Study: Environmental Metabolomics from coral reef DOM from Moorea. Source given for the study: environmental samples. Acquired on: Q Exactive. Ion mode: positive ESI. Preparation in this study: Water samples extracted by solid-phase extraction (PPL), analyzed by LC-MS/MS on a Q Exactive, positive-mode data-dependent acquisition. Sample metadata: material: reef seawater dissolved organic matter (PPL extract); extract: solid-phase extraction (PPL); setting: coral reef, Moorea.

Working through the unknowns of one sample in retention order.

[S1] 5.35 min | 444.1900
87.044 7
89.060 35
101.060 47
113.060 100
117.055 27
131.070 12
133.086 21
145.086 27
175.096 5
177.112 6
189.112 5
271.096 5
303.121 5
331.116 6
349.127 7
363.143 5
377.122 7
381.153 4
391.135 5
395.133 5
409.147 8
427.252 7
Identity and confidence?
Ranked ion formulas (unconfirmed): C19H31N3O7P+, score 0.54; C16H37ClNNaO7P+, score 0.37. Top candidate: [M+H]+ of C19H30N3O7P. Assuming C19H31N3O7P+: fragments: 189.112 C9H17O4+, 177.112 C8H17O4+, 175.096 C8H15O4+, 145.086 C7H13O3+, 133.086 C6H13O3+, 131.070 C6H11O3+, 117.055 C5H9O3+, 113.060 C6H9O2+, 101.060 C5H9O2+, 89.060 C4H9O2+, 87.044 C4H7O2+. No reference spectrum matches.

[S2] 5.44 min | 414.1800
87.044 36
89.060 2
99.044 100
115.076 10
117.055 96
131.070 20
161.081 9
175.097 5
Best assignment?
Reads as metal adduct ion. A better scan would help confirm this. Confidence 0.73.

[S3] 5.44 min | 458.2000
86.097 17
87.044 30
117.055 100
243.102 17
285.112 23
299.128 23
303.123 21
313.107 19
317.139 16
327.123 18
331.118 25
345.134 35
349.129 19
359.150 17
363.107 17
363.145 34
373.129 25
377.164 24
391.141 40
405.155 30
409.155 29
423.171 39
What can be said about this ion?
By mass alone: 117.055 C5H9O3+, 87.044 C4H7O2+, 86.097 C5H12N+. Commonly read as 86.097 (leucine or isoleucine immonium), though other structures fit. No confident formula. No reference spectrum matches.

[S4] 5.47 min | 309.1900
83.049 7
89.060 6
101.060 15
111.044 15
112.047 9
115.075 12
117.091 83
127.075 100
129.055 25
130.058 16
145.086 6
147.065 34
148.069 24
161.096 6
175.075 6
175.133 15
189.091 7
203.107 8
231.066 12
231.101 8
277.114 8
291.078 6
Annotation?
Best ion formula, uncertain: C14H29O7+. This ion alone may not settle the call. Confidence 0.74.
Annotated peaks: 83.049 C5H7O+ | 89.060 C4H9O2+ | 101.060 C5H9O2+ | 111.044 C6H7O2+ | 115.075 C6H11O2+ | 117.091 C6H13O2+ | 127.075 C7H11O2+ | 129.055 C6H9O3+ | 145.086 C7H13O3+ | 147.065 C6H11O4+ | 161.096 C11H13O+ | 175.133 C9H19O3+

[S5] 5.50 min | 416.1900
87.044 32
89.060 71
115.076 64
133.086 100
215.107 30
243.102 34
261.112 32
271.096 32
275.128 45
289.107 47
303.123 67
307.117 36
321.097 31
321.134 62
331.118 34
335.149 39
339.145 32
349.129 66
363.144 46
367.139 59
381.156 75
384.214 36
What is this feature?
By mass alone: 133.086 C6H13O3+, 115.076 C6H11O2+, 89.060 C4H9O2+, 87.044 C4H7O2+. Commonly read as 133.086 (polyethylene glycol unit), 89.060 (polyethylene glycol unit), though other structures fit. No confident formula. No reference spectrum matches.

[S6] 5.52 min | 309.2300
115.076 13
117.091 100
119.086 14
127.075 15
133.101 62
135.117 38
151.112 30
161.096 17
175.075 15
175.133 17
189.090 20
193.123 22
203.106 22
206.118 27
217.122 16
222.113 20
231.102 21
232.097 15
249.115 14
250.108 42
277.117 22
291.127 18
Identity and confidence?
By mass alone: 135.117 C10H15+, 133.101 C10H13+, 119.086 C9H11+, 117.091 C6H13O2+. No confident formula. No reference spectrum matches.

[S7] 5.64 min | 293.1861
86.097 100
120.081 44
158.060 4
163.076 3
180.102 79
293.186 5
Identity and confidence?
[M+H]+ of C16H24N2O3; a weak lead is COC(=O)C(Cc1ccccc1)NC(=O)C(N)CC(C)C or something close to it. Likely class: Carboxylic acids and derivatives. Confidence 0.52.
Annotated peaks: 86.097 C5H12N+ | 120.081 C8H10N+ | 158.060 C10H8NO+ | 180.102 C10H14NO2+ | 293.186 C16H25N2O3+ (precursor)
Candidates for C16H24N2O3 [M+H]+, with the chance of each: COC(=O)C(Cc1ccccc1)NC(=O)C(N)CC(C)C 0.39 | none of these 0.61

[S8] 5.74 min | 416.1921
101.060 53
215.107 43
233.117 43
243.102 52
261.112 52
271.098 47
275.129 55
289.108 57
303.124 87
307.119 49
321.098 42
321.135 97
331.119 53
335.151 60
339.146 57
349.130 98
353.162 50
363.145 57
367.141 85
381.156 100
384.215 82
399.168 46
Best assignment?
The ion is C19H30NO9+.

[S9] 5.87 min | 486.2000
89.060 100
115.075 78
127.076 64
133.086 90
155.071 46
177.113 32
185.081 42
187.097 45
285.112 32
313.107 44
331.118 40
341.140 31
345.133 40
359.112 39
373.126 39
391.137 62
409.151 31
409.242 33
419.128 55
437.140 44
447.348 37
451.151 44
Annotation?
By mass alone: 155.071 C8H11O3+, 133.086 C6H13O3+, 127.076 C7H11O2+, 115.075 C6H11O2+, 89.060 C4H9O2+. Commonly read as 133.086 (polyethylene glycol unit), 89.060 (polyethylene glycol unit), though other structures fit. No confident formula. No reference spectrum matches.

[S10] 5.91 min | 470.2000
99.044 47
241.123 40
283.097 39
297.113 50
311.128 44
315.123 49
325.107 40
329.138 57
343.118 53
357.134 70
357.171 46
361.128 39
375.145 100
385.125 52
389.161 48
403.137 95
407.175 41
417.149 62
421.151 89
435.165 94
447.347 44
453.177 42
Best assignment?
Best ion formula, uncertain: C20H33NNaO10+. This ion alone may not settle the call. Confidence 0.56.
Annotated peaks: 99.044 C5H7O2+ | 241.123 C16H17O2+ | 283.097 C17H15O4+ | 297.113 C18H17O4+ | 311.128 C19H19O4+ | 315.123 C18H19O5+ | 329.138 C19H21O5+ | 343.118 C19H19O6+ | 361.128 C19H21O7+ | 375.145 C20H23O7+ (loss of H10NNaO3)

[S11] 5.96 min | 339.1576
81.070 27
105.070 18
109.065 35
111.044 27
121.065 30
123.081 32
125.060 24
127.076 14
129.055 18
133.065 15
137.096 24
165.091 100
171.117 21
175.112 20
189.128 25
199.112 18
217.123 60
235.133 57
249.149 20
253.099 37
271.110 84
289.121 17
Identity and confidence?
Best ion formula, uncertain: C19H24NaO4+. This ion alone may not settle the call. Confidence 0.76.
Annotated peaks: 81.070 C6H9+ | 105.070 C8H9+ | 109.065 C7H9O+ | 111.044 C6H7O2+ | 121.065 C8H9O+ | 123.081 C8H11O+ | 125.060 C7H9O2+ | 127.076 C7H11O2+ | 129.055 C6H9O3+ | 133.065 C9H9O+ | 137.096 C9H13O+ | 165.091 C10H13O2+ | 171.117 C13H15+ | 175.112 C12H15O+ | 189.128 C13H17O+ | 199.112 C14H15O+ | 217.123 C14H17O2+ | 235.133 C14H19O3+ | 249.149 C15H21O3+ (loss of C4H3NaO)

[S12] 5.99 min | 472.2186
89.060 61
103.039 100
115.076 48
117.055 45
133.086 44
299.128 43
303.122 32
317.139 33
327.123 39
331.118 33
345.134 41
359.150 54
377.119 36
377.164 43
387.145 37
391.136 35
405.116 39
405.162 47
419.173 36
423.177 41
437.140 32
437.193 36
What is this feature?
The ion is C22H34NO10+. A better scan would help confirm this.

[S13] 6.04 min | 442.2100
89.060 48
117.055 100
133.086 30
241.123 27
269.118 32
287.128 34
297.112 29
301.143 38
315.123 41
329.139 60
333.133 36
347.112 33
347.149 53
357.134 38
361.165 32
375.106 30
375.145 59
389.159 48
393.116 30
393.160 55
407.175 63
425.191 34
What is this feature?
By mass alone: 133.086 C6H13O3+, 117.055 C5H9O3+, 89.060 C4H9O2+. Commonly read as 133.086 (polyethylene glycol unit), 89.060 (polyethylene glycol unit), though other structures fit. No confident formula. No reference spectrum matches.

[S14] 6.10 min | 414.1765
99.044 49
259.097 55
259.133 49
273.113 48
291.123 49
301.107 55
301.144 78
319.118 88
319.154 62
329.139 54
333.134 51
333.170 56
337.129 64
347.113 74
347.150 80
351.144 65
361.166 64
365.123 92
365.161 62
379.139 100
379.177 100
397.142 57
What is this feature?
C19H28NO9+; most likely C19H24O9 as [M+NH4]+. No structure assigned. Confidence 0.98.
Annotated peaks: 99.044 C5H7O2+ | 259.133 C16H19O3+ | 273.113 C16H17O4+ | 291.123 C16H19O5+ | 301.107 C17H17O5+ | 301.144 C18H21O4+ | 319.118 C17H19O6+ (loss of C2H9NO3) | 319.154 C18H23O5+ (loss of CH5NO4) | 333.134 C18H21O6+ (loss of CH7NO3) | 337.129 C17H21O7+ (loss of C2H7NO2) | 347.113 C18H19O7+ (loss of CH9NO2) | 351.144 C18H23O7+ (loss of CH5NO2) | 365.123 C18H21O8+ (loss of CH7NO) | 379.139 C19H23O8+ (loss of H2O + NH3)

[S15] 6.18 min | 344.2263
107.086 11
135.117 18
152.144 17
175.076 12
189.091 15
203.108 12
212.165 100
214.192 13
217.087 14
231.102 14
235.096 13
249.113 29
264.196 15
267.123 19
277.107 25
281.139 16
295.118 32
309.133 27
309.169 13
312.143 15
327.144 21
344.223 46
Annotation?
By mass alone: 152.144 C10H18N+, 135.117 C10H15+, 107.086 C8H11+. No confident formula. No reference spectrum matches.

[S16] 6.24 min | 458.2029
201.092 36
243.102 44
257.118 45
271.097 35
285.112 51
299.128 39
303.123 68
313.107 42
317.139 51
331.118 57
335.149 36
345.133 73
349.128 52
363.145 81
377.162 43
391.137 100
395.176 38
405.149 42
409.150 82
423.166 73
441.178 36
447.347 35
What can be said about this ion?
C21H32NO10+; most likely C21H28O10 as [M+NH4]+. No structure assigned. Confidence 0.95.
Annotated peaks: 201.092 C13H13O2+ | 243.102 C15H15O3+ | 299.128 C18H19O4+ | 313.107 C18H17O5+ | 317.139 C18H21O5+ | 331.118 C18H19O6+ | 335.149 C18H23O6+ | 345.133 C19H21O6+ | 349.128 C18H21O7+ | 363.145 C19H23O7+ (loss of C2H9NO3) | 409.150 C20H25O9+ (loss of CH7NO) | 423.166 C21H27O9+ (loss of H2O + NH3)

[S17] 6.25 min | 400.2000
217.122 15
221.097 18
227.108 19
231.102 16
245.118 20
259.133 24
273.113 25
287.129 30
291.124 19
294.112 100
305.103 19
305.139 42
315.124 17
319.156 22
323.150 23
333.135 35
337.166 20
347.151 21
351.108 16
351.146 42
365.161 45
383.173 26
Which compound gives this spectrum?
Losses from the precursor: NH3 to 383.173. No confident formula. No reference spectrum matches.

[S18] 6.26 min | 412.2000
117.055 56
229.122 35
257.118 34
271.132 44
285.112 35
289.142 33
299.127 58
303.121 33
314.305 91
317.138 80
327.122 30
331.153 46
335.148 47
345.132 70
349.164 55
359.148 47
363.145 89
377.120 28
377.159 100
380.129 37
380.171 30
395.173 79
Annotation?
Losses from the precursor: NH3 to 395.173. By mass alone: 117.055 C5H9O3+. No confident formula. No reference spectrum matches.

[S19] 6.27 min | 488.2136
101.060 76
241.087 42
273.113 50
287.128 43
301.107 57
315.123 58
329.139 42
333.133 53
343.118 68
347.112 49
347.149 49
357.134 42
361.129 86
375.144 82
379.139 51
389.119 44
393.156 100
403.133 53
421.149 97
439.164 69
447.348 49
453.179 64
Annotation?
Best ion formula, uncertain: C22H34NO11+. Confidence 0.78.
Annotated peaks: 101.060 C5H9O2+ | 329.139 C19H21O5+ | 343.118 C19H19O6+ | 347.149 C19H23O6+ | 357.134 C20H21O6+ | 361.129 C19H21O7+ | 375.144 C20H23O7+ | 379.139 C19H23O8+ | 421.149 C21H25O9+ (loss of CH9NO2)

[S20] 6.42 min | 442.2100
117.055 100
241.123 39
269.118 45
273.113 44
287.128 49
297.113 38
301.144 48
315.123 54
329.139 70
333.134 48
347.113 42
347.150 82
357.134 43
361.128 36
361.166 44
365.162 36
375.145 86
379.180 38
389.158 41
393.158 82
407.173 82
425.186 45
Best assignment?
Losses from the precursor: H2O + NH3 to 407.173. By mass alone: 117.055 C5H9O3+. No confident formula. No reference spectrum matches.

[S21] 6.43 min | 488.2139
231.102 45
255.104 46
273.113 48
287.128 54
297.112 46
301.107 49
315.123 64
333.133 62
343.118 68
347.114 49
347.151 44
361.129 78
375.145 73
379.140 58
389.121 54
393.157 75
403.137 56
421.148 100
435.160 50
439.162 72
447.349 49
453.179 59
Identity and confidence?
Best ion formula, uncertain: C22H34NO11+.

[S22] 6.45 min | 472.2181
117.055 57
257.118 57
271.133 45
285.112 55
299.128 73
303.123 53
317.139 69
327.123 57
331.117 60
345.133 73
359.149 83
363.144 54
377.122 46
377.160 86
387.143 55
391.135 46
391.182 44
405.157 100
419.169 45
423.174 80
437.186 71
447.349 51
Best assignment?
The ion is C22H34NO10+.
